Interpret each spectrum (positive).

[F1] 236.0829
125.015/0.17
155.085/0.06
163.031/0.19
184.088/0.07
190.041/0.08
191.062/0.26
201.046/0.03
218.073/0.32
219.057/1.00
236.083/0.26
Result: Fragment formulas: 219.057 C13H12ClO+, 218.073 C13H13ClN+, 191.062 C12H12Cl+. Best ion formula, uncertain: C13H15ClNO+. Eluted at 424 s.

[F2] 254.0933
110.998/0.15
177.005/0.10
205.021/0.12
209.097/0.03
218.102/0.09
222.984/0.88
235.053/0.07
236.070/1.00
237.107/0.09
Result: Ion formula C13H17ClNO2+; adduct and structure open. A better scan would help confirm this. Some main peaks are unassigned, so the spectrum may be mixed. Eluted at 304 s.

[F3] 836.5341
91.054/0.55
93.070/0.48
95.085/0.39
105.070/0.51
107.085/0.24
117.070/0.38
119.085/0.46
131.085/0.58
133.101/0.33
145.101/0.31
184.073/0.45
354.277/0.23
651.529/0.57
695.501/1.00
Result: Fragments with one fitting formula: 133.101 C10H13+, 131.085 C10H11+, 119.085 C9H11+, 117.070 C9H9+, 105.070 C8H9+, 95.085 C7H11+, 93.070 C7H9+, 91.054 C7H7+. Commonly read as 91.054 (benzyl or tropylium), though other structures fit. Eluted at 2834 s.

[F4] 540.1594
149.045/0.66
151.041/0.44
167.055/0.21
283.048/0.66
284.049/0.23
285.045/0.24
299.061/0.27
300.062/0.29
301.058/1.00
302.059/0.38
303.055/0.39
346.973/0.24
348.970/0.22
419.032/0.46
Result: Fragments with one fitting formula: 149.045 C5H9O5+. Eluted at 3311 s.

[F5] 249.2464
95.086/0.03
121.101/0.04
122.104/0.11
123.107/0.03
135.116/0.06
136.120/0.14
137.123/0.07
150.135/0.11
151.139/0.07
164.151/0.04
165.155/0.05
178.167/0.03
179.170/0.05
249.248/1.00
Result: Unassigned. Eluted at 1459 s.

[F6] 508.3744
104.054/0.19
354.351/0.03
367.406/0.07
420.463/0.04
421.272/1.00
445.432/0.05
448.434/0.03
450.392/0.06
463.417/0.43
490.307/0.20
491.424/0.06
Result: Best ion formula, uncertain: C26H55NO6P+. Eluted at 1277 s.

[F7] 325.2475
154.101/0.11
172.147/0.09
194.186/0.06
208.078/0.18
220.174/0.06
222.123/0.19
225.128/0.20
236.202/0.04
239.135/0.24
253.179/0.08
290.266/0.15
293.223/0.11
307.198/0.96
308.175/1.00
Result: Ion formula C18H33N2O3+; adduct and structure open. A better scan would help confirm this. Some main peaks are unassigned, so the spectrum may be mixed. Eluted at 374 s.

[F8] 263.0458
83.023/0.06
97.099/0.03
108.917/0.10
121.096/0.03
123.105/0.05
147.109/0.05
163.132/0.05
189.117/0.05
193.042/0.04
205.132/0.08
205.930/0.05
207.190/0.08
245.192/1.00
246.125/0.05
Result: Fragments with one fitting formula: 83.023 C3H3N2O+. Eluted at 857 s.

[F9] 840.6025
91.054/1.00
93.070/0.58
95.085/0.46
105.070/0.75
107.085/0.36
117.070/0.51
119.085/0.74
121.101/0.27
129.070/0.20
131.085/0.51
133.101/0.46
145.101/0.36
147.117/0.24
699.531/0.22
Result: Fragments with one fitting formula: 133.101 C10H13+, 131.085 C10H11+, 119.085 C9H11+, 117.070 C9H9+, 105.070 C8H9+, 95.085 C7H11+, 93.070 C7H9+, 91.054 C7H7+. Commonly read as 91.054 (benzyl or tropylium), though other structures fit. Eluted at 3120 s.

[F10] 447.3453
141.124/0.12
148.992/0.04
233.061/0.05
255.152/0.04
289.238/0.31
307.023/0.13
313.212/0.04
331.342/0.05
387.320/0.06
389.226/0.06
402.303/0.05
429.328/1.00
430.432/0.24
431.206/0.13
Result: Best ion formula, uncertain: C28H47O4+. Eluted at 2102 s.

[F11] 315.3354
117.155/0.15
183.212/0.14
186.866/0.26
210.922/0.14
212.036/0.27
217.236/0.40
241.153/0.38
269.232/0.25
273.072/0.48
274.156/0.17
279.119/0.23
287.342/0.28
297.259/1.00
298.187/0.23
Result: Precursor loses CO to 287.342. Eluted at 1550 s.

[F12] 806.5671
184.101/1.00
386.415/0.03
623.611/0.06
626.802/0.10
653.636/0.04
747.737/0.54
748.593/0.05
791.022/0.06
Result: Best ion formula, uncertain: C46H81NO8P+. Eluted at 3169 s.

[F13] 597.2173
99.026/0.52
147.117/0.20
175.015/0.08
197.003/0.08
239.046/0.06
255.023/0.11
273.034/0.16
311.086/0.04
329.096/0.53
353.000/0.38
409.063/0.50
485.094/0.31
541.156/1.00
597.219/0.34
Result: Precursor loses C4H8 to 541.156. Fragments with one fitting formula: 147.117 C11H15+. Eluted at 1652 s.

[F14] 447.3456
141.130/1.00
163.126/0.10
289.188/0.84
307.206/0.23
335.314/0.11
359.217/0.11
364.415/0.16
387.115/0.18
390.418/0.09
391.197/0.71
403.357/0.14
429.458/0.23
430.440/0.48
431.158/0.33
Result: Best ion formula, uncertain: C28H47O4+. A better scan would help confirm this. Some main peaks are unassigned, so the spectrum may be mixed. Eluted at 2345 s.

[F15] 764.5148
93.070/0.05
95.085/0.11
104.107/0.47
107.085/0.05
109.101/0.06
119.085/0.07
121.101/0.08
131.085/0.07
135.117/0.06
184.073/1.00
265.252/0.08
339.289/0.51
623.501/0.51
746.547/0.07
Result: Fragments with one fitting formula: 135.117 C10H15+, 131.085 C10H11+, 121.101 C9H13+, 119.085 C9H11+, 109.101 C8H13+, 107.085 C8H11+, 104.107 C5H14NO+, 95.085 C7H11+. Commonly read as 104.107 (choline), though other structures fit. Eluted at 3053 s.

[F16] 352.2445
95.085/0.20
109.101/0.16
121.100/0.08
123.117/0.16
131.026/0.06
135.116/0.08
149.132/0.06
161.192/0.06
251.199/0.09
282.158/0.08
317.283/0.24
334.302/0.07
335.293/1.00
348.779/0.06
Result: Fragments with one fitting formula: 149.132 C11H17+, 135.116 C10H15+, 123.117 C9H15+, 109.101 C8H13+, 95.085 C7H11+. Eluted at 1121 s.

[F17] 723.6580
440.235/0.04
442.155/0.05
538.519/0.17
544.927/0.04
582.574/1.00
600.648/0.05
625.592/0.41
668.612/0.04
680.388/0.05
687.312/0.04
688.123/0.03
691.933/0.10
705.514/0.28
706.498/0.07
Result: Formula candidates: C44H87N2O5+ 0.14. Eluted at 1451 s.

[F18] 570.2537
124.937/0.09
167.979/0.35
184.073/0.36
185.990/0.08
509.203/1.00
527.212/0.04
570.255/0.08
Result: Formula candidates: C28H46NO5P2S+ 0.10. Eluted at 951 s.

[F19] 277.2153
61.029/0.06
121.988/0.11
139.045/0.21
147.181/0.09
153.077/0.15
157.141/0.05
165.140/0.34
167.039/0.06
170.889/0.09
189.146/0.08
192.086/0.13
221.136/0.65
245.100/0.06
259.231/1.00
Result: Unassigned. Eluted at 624 s.

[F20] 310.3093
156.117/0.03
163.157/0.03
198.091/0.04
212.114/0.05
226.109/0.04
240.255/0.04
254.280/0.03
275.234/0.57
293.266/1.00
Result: Best ion formula, uncertain: C20H40NO+. Some main peaks are unassigned, so the spectrum may be mixed. Eluted at 1863 s.

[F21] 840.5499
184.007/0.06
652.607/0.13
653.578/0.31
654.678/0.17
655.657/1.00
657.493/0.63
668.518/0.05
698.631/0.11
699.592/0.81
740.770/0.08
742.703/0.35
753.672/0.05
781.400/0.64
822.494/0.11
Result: Best ion formula, uncertain: C49H79NO8P+. Eluted at 3058 s.

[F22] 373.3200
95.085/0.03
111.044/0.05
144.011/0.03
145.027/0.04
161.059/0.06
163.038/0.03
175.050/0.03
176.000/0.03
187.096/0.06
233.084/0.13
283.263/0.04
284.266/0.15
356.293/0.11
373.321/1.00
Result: Precursor loses NH3 to 356.293. Fragments with one fitting formula: 111.044 C6H7O2+, 95.085 C7H11+. Eluted at 1228 s.

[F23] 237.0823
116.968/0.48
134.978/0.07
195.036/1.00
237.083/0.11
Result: Probably not a sample metabolite as such: calcium adduct ion, CaC8H21O3S+. Eluted at 1667 s.

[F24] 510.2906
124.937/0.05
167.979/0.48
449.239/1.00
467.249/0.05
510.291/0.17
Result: No annotation. Eluted at 1557 s.

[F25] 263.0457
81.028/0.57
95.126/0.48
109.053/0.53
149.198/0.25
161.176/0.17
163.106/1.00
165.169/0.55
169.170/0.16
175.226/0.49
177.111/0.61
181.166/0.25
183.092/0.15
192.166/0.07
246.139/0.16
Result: No annotation. Eluted at 924 s.

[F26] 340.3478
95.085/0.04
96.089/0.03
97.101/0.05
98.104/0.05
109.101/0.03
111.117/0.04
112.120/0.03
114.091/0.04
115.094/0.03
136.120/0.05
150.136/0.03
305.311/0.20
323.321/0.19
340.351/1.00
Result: Precursor loses NH3 to 323.321, H2O + NH3 to 305.311. Fragments with one fitting formula: 114.091 C6H12NO+, 111.117 C8H15+, 109.101 C8H13+, 97.101 C7H13+, 95.085 C7H11+. Eluted at 2196 s.

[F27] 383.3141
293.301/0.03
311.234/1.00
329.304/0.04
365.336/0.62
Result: Ion formula C23H43O4+; adduct and structure open. A better scan would help confirm this. Some main peaks are unassigned, so the spectrum may be mixed. Eluted at 2062 s.

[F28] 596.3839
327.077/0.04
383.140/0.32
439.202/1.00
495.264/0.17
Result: Formula candidates: C36H55NO4P+ 0.25. Eluted at 2734 s.

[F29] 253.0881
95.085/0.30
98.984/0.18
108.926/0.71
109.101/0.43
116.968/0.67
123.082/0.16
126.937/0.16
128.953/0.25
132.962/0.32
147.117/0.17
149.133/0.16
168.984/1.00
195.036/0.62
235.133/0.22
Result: Fragments with one fitting formula: 147.117 C11H15+, 109.101 C8H13+, 95.085 C7H11+. Eluted at 1851 s.

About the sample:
Sample origin: Mus musculus
Instrument: LTQ Orbitrap Velos
Sample: time: 2 days; extract: MPLEx chloroform/methanol, lipid phase; treatment: mock (PBS); strain: C57BL/6J; material: brain cortex; method: LC-MS/MS lipidomics, positive mode, C18 150 mm
Study: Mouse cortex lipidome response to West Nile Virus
Keywords: omics, lipidomics, WNV
